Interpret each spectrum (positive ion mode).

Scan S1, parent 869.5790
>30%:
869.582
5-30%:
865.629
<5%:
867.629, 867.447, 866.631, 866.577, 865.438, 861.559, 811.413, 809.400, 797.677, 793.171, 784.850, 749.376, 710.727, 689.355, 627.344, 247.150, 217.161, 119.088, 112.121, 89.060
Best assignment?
Best ion formula, uncertain: C42H86NaO16+. Another ion of the same compound would help confirm this. Eluted at 6.5 min.

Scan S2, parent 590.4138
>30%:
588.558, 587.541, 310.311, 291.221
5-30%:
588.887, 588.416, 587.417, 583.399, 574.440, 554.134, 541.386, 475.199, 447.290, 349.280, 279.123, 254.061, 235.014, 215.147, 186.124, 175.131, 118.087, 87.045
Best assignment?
By mass alone: 87.045 C4H7O2+. Eluted at 9.0 min.

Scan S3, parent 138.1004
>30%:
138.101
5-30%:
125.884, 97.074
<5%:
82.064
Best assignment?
Best ion formula, uncertain: C5H13N3Na+. Confidence 0.51. Eluted at 9.5 min.
Chance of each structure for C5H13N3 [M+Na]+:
- 16% 1-Amino-4-methylpiperazine, CN1CCN(N)CC1
- 84% something else
Peak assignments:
- 82.064 = C3H9NNa+ (C2H4N2 lost)
- 97.074 = C3H10N2Na+ (C2H3N lost)
- 138.101 = C5H13N3Na+ precursor

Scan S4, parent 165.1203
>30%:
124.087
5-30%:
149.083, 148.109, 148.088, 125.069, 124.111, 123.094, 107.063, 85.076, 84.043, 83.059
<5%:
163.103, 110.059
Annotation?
Not annotated. Eluted at 9.6 min.

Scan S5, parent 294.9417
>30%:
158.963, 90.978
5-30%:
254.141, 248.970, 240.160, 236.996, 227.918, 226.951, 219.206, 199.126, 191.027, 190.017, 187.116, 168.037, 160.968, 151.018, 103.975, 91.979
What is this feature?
Reads as inorganic or metal-containing ion. Confidence 0.80. Eluted at 10.2 min.

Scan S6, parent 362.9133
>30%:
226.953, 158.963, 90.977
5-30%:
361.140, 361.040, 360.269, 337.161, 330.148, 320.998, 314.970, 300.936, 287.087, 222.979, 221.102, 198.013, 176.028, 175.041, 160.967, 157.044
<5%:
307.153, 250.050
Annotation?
Reads as inorganic or metal-containing ion. Confidence 0.80. Eluted at 10.3 min.

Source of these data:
Species: Homo sapiens
Acquired on: maXis impact HD
Preparation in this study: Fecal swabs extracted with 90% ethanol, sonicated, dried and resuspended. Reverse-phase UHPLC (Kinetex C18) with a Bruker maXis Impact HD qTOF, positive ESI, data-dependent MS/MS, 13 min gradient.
Extract: 90% ethanol-water
Material: stool (fecal swab)
Method: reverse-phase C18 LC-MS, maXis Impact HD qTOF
Data set: American Gut Phase 1 - Metabolomics
Tags: human, stool, fecal, metabolome
